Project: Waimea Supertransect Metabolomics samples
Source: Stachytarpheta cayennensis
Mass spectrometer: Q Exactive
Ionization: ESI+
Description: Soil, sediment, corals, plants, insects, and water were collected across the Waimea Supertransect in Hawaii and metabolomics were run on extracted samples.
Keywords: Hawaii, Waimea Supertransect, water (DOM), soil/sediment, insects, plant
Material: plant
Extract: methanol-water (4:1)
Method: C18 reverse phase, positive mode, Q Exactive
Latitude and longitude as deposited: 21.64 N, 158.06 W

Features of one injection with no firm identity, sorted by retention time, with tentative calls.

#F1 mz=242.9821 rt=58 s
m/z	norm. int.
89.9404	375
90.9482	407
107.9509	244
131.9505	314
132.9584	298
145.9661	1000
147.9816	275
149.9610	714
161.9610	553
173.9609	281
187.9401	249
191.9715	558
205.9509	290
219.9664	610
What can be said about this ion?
Reads as inorganic or metal-containing ion.

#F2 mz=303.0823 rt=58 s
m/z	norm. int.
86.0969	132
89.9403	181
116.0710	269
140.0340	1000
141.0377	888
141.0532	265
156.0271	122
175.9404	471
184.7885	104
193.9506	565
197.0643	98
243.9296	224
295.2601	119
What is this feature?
Fragments with one fitting formula: 140.0340 C6H6NO3+, 116.0710 C5H10NO2+, 86.0969 C5H12N+.

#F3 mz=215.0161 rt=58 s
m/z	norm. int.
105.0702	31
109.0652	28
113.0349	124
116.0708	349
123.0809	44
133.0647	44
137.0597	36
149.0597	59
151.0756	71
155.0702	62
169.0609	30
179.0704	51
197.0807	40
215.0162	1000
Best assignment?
Ion formula probably C6H8NaO7+.
